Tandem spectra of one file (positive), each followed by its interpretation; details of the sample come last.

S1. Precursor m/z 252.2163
mass = 73.0647; height = 1000; ann = C4H9O+
mass = 136.0617; height = 946
mass = 207.1584; height = 392; ann = C10H23O4+ (loss of C2H7N)
mass = 59.0492; height = 311; ann = C3H7O+
mass = 131.1064; height = 260; ann = C7H15O2+
mass = 192.0651; height = 238
mass = 228.9135; height = 233
mass = 200.9182; height = 227
mass = 93.0696; height = 106; ann = C7H9+
mass = 56.9650; height = 98
mass = 57.0700; height = 84; ann = C4H9+
mass = 90.0912; height = 76
mass = 114.0656; height = 71
mass = 229.0739; height = 69
mass = 117.0903; height = 48; ann = C6H13O2+
mass = 73.1075; height = 42
-> Likely formula C12H26O4 ([M+NH4]+, ion C12H30NO4+). Estimated probability 0.76. RT = 2.4 min.
Possible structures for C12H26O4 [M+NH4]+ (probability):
2-[2-(2-ethoxypropoxy)propoxy]-1-methoxypropane, CCOC(C)COC(C)COC(C)COC 38%
1-ethoxy-2-[2-(2-methoxypropoxy)propoxy]propane, CCOCC(C)OCC(C)OCC(C)OC 17%
something else 45%

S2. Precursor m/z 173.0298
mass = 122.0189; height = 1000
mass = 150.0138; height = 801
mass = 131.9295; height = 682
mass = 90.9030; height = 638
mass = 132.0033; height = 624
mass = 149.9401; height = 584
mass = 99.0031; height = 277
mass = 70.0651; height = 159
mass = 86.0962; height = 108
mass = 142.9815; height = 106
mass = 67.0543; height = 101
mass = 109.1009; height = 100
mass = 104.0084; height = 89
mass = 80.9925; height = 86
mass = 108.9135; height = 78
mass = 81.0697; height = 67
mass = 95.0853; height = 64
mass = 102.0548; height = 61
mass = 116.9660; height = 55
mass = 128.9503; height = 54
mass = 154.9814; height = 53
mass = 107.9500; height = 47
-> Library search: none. No confident formula. Fragments with one fitting formula: 102.0548 C4H8NO2+. RT = 2.2 min

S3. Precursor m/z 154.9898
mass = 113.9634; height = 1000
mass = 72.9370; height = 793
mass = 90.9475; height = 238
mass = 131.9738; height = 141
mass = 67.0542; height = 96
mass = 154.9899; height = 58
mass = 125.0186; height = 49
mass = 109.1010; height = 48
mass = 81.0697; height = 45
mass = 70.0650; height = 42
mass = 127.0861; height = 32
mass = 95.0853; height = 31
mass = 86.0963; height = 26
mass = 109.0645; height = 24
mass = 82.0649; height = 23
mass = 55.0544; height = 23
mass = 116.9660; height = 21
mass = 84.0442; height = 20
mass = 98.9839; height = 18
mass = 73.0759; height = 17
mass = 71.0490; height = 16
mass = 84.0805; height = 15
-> Likely inorganic or metal-containing ion. Estimated probability 0.80. RT = 2.3 min

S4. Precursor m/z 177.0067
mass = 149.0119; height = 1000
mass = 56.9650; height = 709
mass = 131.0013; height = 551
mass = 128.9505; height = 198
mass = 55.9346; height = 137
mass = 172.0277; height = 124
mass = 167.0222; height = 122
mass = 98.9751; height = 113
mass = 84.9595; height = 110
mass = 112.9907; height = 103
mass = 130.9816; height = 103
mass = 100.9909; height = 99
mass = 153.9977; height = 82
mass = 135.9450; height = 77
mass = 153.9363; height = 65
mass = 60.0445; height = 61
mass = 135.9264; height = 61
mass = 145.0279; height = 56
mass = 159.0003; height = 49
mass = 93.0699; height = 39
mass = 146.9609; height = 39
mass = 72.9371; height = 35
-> Likely inorganic or metal-containing ion. Estimated probability 0.80. RT = 2.3 min

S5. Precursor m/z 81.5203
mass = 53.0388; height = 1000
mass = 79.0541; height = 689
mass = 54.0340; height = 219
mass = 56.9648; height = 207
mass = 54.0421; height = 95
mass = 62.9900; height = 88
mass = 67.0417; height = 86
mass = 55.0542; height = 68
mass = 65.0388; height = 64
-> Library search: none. No confident formula. RT = 2.3 min

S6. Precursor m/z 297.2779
mass = 95.0853; height = 1000; ann = C7H11+
mass = 69.0698; height = 980; ann = C5H9+
mass = 81.0697; height = 966; ann = C6H9+
mass = 57.0700; height = 811; ann = C4H9+
mass = 67.0542; height = 703; ann = C5H7+
mass = 93.0697; height = 643; ann = C7H9+
mass = 247.2416; height = 643; ann = C18H31+ (loss of CH6O2)
mass = 55.0545; height = 591; ann = C4H7+
mass = 279.2315; height = 587
mass = 135.1167; height = 560; ann = C10H15+
mass = 83.0854; height = 543; ann = C6H11+
mass = 107.0854; height = 521; ann = C8H11+
mass = 121.1009; height = 519; ann = C9H13+
mass = 97.1011; height = 500; ann = C7H13+
mass = 265.2518; height = 487; ann = C18H33O+ (loss of CH4O)
mass = 71.0854; height = 461; ann = C5H11+
mass = 109.1010; height = 451; ann = C8H13+
mass = 79.0540; height = 393; ann = C6H7+
mass = 250.9941; height = 351
mass = 97.0645; height = 305; ann = C6H9O+
mass = 149.1323; height = 271; ann = C11H17+
mass = 123.1164; height = 228; ann = C9H15+
-> A weak lead: FA 18:1 methyl ester, C19H36O2, [M+H]+. Estimated probability 0.64. RT = 2.3 min

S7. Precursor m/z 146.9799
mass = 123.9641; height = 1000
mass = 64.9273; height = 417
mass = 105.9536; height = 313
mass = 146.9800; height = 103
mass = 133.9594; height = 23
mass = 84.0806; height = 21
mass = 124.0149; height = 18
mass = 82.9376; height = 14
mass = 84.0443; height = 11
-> Likely inorganic or metal-containing ion. Estimated probability 0.80. RT = 2.3 min

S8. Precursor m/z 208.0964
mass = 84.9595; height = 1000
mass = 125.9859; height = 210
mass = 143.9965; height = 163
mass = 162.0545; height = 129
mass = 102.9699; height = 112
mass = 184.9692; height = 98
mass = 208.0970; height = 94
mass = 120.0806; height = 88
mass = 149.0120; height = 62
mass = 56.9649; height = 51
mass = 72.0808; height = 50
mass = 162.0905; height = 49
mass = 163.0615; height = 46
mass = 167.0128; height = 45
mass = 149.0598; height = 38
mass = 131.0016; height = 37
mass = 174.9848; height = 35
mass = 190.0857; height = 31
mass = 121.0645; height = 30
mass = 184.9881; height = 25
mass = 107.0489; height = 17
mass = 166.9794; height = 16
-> Ion formula probably C11H14NO3+. Some main peaks are unassigned, so the spectrum may be mixed. RT = 2.4 min

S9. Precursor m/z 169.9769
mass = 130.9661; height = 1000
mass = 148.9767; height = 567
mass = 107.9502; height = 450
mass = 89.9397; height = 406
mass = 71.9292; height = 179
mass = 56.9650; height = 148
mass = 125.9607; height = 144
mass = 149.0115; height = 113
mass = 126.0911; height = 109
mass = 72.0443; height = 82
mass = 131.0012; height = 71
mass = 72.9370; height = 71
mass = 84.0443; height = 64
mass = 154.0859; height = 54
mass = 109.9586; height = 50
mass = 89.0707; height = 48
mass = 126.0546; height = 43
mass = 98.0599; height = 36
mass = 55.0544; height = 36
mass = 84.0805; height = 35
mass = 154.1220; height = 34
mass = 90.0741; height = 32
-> Likely inorganic or metal-containing ion. Estimated probability 0.80. RT = 2.2 min

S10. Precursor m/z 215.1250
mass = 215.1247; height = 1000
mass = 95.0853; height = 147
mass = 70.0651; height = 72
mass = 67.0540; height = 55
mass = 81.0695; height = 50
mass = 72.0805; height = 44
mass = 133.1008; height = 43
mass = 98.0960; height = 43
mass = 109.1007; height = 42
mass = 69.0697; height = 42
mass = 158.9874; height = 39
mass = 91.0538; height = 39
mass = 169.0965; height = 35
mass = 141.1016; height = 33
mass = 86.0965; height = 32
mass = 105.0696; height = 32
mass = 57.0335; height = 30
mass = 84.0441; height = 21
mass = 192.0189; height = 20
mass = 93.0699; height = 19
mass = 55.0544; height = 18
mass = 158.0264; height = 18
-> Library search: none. No confident formula. Fragments with one fitting formula: 169.0965 C8H13N2O2+, 141.1016 C7H13N2O+, 98.0960 C6H12N+, 86.0965 C5H12N+, 72.0805 C4H10N+, 70.0651 C4H8N+. RT = 2.3 min

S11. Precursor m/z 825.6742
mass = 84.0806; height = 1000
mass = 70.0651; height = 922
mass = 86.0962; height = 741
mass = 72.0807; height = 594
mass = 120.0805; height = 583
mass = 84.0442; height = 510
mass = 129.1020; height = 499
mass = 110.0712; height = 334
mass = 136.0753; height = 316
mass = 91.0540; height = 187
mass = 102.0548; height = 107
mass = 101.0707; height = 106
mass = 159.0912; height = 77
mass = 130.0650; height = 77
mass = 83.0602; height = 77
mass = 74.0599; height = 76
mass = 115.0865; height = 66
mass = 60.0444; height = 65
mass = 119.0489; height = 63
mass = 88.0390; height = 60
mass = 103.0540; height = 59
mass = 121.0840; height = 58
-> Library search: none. No confident formula. Fragments with one fitting formula: 159.0912 C10H11N2+, 136.0753 C8H10NO+, 130.0650 C9H8N+, 129.1020 C6H13N2O+, 120.0805 C8H10N+, 115.0865 C5H11N2O+, 110.0712 C5H8N3+, 103.0540 C8H7+, 102.0548 C4H8NO2+, 101.0707 C4H9N2O+, 91.0540 C7H7+, 88.0390 C3H6NO2+, 86.0962 C5H12N+, 84.0806 C5H10N+, 84.0442 C4H6NO+, 83.0602 C4H7N2+, 74.0599 C3H8NO+, 72.0807 C4H10N+, 70.0651 C4H8N+, 60.0444 C2H6NO+. RT = 2.5 min

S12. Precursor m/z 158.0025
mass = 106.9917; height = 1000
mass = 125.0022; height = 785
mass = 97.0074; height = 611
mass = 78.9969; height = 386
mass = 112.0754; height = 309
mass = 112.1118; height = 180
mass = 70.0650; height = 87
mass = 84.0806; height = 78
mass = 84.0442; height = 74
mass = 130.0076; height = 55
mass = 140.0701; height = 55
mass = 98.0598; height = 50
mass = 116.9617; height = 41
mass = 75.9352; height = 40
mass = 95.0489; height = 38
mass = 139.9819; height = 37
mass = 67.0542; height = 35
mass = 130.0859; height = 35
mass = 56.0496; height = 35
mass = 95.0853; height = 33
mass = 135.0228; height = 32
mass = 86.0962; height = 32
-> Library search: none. No confident formula. RT = 2.1 min

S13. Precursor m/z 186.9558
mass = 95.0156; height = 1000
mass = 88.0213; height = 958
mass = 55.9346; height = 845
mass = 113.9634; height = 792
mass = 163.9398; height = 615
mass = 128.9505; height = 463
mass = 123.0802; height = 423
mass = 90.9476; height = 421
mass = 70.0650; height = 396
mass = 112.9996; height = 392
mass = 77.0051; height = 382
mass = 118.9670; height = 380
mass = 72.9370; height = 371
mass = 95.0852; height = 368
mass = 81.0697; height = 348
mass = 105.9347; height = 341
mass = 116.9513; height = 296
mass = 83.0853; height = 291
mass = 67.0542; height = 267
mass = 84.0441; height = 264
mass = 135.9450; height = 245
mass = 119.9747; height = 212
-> Likely inorganic or metal-containing ion. A better scan would help confirm this. Estimated probability 0.78. RT = 2.3 min

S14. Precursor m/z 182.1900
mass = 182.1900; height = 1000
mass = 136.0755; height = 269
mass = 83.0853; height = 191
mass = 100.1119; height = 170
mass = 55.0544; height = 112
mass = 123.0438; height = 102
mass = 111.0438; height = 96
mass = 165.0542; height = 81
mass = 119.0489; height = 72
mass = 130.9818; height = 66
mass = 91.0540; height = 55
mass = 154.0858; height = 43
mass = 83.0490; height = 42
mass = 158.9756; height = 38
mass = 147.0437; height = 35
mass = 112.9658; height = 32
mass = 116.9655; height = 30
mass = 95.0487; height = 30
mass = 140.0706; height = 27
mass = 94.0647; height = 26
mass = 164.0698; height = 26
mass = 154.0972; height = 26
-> Ion formula C12H24N+; adduct and structure open. RT = 2.4 min

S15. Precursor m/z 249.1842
mass = 249.1840; height = 1000; ann = precursor
mass = 193.1221; height = 402; ann = C12H17O2+ (loss of C4H8)
mass = 203.0480; height = 335
mass = 57.0700; height = 201; ann = C4H9+
mass = 100.0213; height = 152
mass = 81.0696; height = 129; ann = C6H9+
mass = 91.0540; height = 115; ann = C7H7+
mass = 116.0161; height = 110
mass = 119.0854; height = 54; ann = C9H11+
mass = 67.0543; height = 53; ann = C5H7+
mass = 137.0593; height = 51; ann = C8H9O2+
mass = 146.0274; height = 50
mass = 162.0217; height = 50
mass = 107.0852; height = 49; ann = C8H11+
mass = 55.0545; height = 46; ann = C4H7+
mass = 231.1400; height = 43
mass = 69.0699; height = 42; ann = C5H9+
mass = 105.0335; height = 42; ann = C7H5O+
mass = 95.0852; height = 41; ann = C7H11+
mass = 95.0156; height = 40
mass = 88.0389; height = 39
mass = 109.0647; height = 35; ann = C7H9O+
-> Likely formula C16H24O2 ([M+H]+, ion C16H25O2+). Estimated probability 0.84. RT = 2.4 min

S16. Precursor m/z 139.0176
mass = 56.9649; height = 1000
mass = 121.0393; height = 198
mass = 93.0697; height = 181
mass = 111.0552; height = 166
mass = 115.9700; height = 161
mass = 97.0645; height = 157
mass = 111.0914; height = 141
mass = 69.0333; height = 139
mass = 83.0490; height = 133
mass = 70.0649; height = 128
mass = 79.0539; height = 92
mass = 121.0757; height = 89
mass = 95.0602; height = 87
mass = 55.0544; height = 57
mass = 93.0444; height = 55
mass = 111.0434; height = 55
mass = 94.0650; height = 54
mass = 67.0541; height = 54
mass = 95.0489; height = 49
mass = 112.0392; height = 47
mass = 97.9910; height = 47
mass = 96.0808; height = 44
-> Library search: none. No confident formula. Fragments with one fitting formula: 93.0444 C5H5N2+, 55.0544 C4H7+. RT = 2.4 min

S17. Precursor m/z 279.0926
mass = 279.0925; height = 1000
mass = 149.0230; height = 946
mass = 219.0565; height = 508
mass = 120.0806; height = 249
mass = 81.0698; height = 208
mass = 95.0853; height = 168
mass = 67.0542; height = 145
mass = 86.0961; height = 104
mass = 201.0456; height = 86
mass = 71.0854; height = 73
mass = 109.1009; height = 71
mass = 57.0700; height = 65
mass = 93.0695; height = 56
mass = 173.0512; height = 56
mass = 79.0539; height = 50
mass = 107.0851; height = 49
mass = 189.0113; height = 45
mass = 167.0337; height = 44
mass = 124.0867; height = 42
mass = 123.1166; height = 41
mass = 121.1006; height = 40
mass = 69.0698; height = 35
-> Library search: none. No confident formula. Fragments with one fitting formula: 120.0806 C8H10N+, 86.0961 C5H12N+, 79.0539 C6H7+, 71.0854 C5H11+, 67.0542 C5H7+, 57.0700 C4H9+. RT = 2.3 min

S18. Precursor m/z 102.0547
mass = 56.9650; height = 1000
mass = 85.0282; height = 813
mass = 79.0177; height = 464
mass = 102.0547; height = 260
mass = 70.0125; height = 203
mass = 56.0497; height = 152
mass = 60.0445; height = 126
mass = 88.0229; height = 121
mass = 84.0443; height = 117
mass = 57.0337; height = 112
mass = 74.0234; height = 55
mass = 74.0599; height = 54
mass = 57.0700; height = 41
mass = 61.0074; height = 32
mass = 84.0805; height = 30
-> Ion formula probably C4H8NO2+. Some main peaks are unassigned, so the spectrum may be mixed. RT = 2.3 min

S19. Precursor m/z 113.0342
mass = 113.0343; height = 1000; ann = precursor
mass = 69.0335; height = 554
mass = 70.0287; height = 361; ann = C3H4NO+ (loss of HNCO)
mass = 96.0078; height = 232; ann = C4H2NO2+ (loss of NH3)
mass = 96.0442; height = 31
mass = 70.0651; height = 31
mass = 95.0238; height = 30; ann = C4H3N2O+ (loss of H2O)
mass = 53.0024; height = 24; ann = C3HO+ (loss of CH4N2O)
mass = 67.0543; height = 17
mass = 68.0494; height = 15
mass = 96.0635; height = 15
mass = 90.0005; height = 14
mass = 96.0806; height = 8
mass = 71.0491; height = 7
mass = 85.0758; height = 6
-> Ion formula C4H5N2O2+; adduct and structure open. Estimated probability 1.00. RT = 2.4 min

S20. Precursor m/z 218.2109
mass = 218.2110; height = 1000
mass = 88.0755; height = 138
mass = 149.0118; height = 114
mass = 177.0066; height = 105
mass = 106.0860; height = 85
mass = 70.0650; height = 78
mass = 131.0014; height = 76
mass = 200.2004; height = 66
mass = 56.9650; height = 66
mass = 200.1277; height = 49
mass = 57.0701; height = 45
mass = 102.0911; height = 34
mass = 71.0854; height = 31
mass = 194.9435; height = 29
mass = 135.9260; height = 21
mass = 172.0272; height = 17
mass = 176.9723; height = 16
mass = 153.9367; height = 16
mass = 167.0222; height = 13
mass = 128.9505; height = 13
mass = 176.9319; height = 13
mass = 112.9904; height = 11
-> Ion formula C12H28NO2+; adduct and structure open. RT = 2.4 min

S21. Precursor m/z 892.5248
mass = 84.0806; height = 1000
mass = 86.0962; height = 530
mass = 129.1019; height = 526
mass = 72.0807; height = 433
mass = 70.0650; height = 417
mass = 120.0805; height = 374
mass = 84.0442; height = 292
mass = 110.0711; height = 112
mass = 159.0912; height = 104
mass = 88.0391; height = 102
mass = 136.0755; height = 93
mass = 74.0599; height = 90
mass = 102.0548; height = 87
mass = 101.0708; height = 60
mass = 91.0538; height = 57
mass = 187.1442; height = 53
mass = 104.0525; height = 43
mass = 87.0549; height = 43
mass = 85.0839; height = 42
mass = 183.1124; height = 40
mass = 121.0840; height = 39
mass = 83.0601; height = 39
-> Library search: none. No confident formula. Fragments with one fitting formula: 159.0912 C10H11N2+, 136.0755 C8H10NO+, 129.1019 C6H13N2O+, 120.0805 C8H10N+, 110.0711 C5H8N3+, 102.0548 C4H8NO2+, 101.0708 C4H9N2O+, 91.0538 C7H7+, 88.0391 C3H6NO2+, 86.0962 C5H12N+, 84.0806 C5H10N+, 84.0442 C4H6NO+, 74.0599 C3H8NO+, 72.0807 C4H10N+, 70.0650 C4H8N+. RT = 2.4 min

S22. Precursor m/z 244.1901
mass = 112.0503; height = 1000
mass = 226.1797; height = 576; ann = C13H24NO2+ (loss of H2O)
mass = 86.0964; height = 191; ann = C5H12N+
mass = 180.1745; height = 108; ann = C12H22N+ (loss of CH2O2 + H2O)
mass = 95.0855; height = 103; ann = C7H11+
mass = 81.0697; height = 101; ann = C6H9+
mass = 72.0807; height = 98; ann = C4H10N+
mass = 57.0700; height = 95; ann = C4H9+
mass = 83.0852; height = 90; ann = C6H11+
mass = 69.0698; height = 78; ann = C5H9+
mass = 55.0544; height = 73; ann = C4H7+
mass = 163.1477; height = 64; ann = C12H19+ (loss of CH7NO3)
mass = 93.0697; height = 63; ann = C7H9+
mass = 198.1854; height = 60; ann = C12H24NO+ (loss of CH2O2)
mass = 208.1693; height = 33
mass = 198.1488; height = 33
mass = 67.0542; height = 32
mass = 97.1010; height = 31
mass = 84.0442; height = 30
mass = 121.1009; height = 26
mass = 70.0650; height = 25
mass = 226.1443; height = 25
-> Likely formula C13H25NO3 ([M+H]+, ion C13H26NO3+). Estimated probability 0.81. RT = 2.3 min

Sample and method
MS platform: Q Exactive
Method: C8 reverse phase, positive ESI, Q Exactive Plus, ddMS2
Run type: blank
Data set: Mice GIMap Stomach Positive
